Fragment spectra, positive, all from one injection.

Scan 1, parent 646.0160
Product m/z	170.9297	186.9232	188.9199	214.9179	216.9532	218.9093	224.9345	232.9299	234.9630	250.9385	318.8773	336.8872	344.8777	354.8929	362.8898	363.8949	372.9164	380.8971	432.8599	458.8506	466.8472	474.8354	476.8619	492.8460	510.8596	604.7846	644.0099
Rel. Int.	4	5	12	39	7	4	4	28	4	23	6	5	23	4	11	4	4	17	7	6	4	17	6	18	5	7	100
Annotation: Reads as inorganic or metal-containing ion. Observed at 0.2 min.

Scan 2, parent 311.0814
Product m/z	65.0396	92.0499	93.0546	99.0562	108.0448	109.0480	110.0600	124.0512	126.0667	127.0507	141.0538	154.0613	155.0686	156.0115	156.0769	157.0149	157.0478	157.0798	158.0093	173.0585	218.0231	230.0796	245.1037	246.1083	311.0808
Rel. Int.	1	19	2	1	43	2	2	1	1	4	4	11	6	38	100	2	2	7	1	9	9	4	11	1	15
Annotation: Peaks explained: 156.0769 C6H10N3O2+, 156.0115 C6H6NO2S+, 108.0448 C6H6NO+, 92.0499 C6H6N+. Likely Sulfadimethoxine, COc1cc(NS(=O)(=O)c2ccc(N)cc2)nc(OC)n1 (C12H14N4O4S, [M+H]+). Likely class: Benzene and substituted derivatives. Observed at 4.4 min.
Possible structures for C12H14N4O4S [M+H]+ (probability): Sulfadimethoxine, COc1cc(NS(=O)(=O)c2ccc(N)cc2)nc(OC)n1: 0.79; sulphamoprine, COc1cc(OC)nc(NS(=O)(=O)c2ccc(N)cc2)n1: 0.09; Sulfadoxine, COc1ncnc(NS(=O)(=O)c2ccc(N)cc2)c1OC: 0.05; something else: 0.07

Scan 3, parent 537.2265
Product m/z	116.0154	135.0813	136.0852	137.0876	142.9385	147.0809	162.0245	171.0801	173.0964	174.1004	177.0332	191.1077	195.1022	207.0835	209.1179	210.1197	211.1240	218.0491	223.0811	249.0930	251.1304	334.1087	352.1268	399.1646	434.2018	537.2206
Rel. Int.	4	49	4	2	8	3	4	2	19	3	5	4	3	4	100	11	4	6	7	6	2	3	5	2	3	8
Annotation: Peaks explained: 223.0811 C8H15O7+, 209.1179 C12H17O3+, 173.0964 C12H13O+, 135.0813 C9H11O+. Ion C26H37N2O8S+, likely [M+H]+ of C26H36N2O8S; structure open. Observed at 4.5 min.
Possible structures for C26H36N2O8S [M+H]+ (probability): CC(C)(c1ccc(OCC(O)CO)cc1)c1ccc(OCC(O)CSCC(N)C(=O)NCC(=O)O)cc1 (in silico): 0.16; something else: 0.84

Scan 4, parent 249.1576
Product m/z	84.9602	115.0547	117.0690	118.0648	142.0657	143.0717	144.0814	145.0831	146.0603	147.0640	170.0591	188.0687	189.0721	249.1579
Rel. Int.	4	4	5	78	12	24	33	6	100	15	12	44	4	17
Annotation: By mass alone: 118.0648 C8H8N+. No formula scored well. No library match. Observed at 1.6 min.

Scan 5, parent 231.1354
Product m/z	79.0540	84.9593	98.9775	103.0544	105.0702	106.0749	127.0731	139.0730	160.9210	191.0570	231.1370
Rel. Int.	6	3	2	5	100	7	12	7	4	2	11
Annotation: Ion C11H15N6+, likely [M+H]+ of C11H14N6; structure open. Likely class: Benzene and substituted derivatives. Observed at 3.6 min.
Possible structures for C11H14N6 [M+H]+ (probability): 2-N-[(2-methylphenyl)methyl]-1,3,5-triazine-2,4,6-triamine, Cc1ccccc1CNc1nc(N)nc(N)n1: 0.50; 2-N-[(4-methylphenyl)methyl]-1,3,5-triazine-2,4,6-triamine, Cc1ccc(CNc2nc(N)nc(N)n2)cc1: 0.04; something else: 0.46

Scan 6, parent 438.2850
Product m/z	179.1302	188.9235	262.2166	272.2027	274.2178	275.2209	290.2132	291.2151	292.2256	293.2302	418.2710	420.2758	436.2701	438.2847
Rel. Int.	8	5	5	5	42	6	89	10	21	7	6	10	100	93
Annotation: Tentative composition C24H40NO6+. A better scan would help confirm this. Observed at 4.8 min.

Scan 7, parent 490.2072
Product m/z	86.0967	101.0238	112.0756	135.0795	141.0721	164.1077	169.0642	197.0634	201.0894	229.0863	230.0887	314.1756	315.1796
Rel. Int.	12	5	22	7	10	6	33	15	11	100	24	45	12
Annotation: Precursor loses C6H8O6 to 314.1756. Ion C25H32NO9+, likely [M+H]+ of C25H31NO9; structure open. Likely class: Organooxygen compounds. Observed at 4.9 min.
Possible structures for C25H31NO9 [M+H]+ (probability): COc1cc(C=CC=CC=CC(=O)N2CCCCC2)ccc1OC1OC(C(=O)O)C(O)C(O)C1O (in silico): 0.15; something else: 0.85

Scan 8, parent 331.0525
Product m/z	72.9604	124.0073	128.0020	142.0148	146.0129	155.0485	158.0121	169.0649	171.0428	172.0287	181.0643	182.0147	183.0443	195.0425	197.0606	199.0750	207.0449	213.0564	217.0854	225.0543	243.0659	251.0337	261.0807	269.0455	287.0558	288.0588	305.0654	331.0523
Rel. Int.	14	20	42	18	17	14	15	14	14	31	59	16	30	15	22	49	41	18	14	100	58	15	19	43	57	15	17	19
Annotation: Probably not a sample metabolite as such: calcium adduct ion, CaC12H19O6S+. Observed at 0.3 min.

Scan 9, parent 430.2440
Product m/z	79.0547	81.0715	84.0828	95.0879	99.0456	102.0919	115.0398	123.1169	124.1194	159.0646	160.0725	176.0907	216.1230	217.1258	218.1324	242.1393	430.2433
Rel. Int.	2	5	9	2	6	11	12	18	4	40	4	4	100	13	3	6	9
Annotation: Main product ions: 216.1230 C10H18NO4+, 159.0646 C7H11O4+. Likely COC(=O)CCC(=O)OCCN1C(C)(C)CC(OC(=O)CCC(=O)OC)CC1(C)C (C21H35NO8, [M+H]+). Likely class: Carboxylic acids and derivatives. Observed at 4.0 min.
Possible structures for C21H35NO8 [M+H]+ (probability): COC(=O)CCC(=O)OCCN1C(C)(C)CC(OC(=O)CCC(=O)OC)CC1(C)C: 0.78; something else: 0.22

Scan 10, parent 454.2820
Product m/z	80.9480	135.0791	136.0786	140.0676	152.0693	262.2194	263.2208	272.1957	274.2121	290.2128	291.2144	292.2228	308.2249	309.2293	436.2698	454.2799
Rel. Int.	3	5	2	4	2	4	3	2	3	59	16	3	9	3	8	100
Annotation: Precursor loses C6H10O4 to 308.2249. No formula scored well. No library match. Observed at 4.5 min.

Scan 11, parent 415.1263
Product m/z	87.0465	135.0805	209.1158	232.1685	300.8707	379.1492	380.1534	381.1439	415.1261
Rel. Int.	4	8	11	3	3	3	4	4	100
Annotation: Precursor loses HCl to 379.1492. Tentative composition C25H25ClNaS+. A better scan would help confirm this. Observed at 4.5 min.

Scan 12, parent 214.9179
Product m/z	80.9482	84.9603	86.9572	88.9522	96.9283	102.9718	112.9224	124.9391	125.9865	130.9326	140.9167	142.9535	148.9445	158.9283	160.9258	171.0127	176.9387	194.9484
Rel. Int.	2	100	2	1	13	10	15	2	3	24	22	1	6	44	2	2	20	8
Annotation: Reads as inorganic or metal-containing ion. Observed at 0.2 min.

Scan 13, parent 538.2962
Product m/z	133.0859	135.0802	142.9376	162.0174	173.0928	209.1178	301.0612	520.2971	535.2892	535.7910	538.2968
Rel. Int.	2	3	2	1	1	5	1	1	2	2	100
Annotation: By mass alone: 173.0928 C7H13N2O3+, 135.0802 C9H11O+, 133.0859 C6H13O3+. No formula scored well. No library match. Observed at 4.5 min.

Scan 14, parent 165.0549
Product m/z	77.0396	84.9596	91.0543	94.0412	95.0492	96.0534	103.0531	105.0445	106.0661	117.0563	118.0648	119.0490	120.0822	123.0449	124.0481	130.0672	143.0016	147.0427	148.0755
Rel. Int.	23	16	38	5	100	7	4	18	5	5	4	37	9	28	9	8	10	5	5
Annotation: Precursor loses C2H2O to 123.0449, CH2O2 to 119.0490, C2H2O3 to 91.0543. The ion is C9H9O3+. A better scan would help confirm this. Observed at 0.3 min.

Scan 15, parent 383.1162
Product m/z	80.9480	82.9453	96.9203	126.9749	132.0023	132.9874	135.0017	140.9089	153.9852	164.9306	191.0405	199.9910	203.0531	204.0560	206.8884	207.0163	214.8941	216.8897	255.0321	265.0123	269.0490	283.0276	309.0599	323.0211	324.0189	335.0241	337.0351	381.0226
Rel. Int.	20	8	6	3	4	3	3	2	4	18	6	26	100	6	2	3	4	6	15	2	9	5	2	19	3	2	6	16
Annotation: Precursor loses C6H12O6 to 203.0531. Peaks explained: 255.0321 C5H12NaO10+, 203.0531 C6H12NaO6+. Tentative composition C12H24NaO12+. Likely class: Fatty Acyls. Observed at 0.2 min.

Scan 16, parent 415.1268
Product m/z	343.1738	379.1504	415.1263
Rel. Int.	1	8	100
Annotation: Precursor loses HCl to 379.1504. Tentative composition C25H25ClNaS+. A better scan would help confirm this. Observed at 4.5 min.

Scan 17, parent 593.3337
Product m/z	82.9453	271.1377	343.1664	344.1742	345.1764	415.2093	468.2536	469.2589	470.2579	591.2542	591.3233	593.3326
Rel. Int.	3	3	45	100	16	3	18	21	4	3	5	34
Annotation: Ion C33H45N4O6+, likely [M+H]+ of C33H44N4O6; structure open. Likely class: Tetrapyrroles and derivatives. Observed at 4.7 min.
Possible structures for C33H44N4O6 [M+H]+ (probability): CCC1=C(C)C(Cc2[nH]c(C=C3N=C(CC4NC(=O)C(C)C4CC)C(C)=C3CCC(=O)O)c(CCC(=O)O)c2C)NC1=O (in silico): 0.16; something else: 0.84

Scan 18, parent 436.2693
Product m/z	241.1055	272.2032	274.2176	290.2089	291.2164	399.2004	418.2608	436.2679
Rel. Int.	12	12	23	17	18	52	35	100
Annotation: Ion C24H38NO6+, likely [M+H]+ of C24H37NO6; structure open. A better scan would help confirm this. Observed at 4.9 min.

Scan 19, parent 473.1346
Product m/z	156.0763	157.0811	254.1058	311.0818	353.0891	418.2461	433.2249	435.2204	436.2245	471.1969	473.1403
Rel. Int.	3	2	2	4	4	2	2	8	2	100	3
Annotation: The ion is C18H25N4O9S+. A better scan would help confirm this. Some main peaks are unassigned, so the spectrum may be mixed. Observed at 3.8 min.

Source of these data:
Species: Homo sapiens
Instrument: maXis
Preparation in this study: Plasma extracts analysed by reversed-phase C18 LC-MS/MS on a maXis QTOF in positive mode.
Material: blood plasma
Method: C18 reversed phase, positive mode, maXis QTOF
Study: ONR - Human-Plasma - QTOF
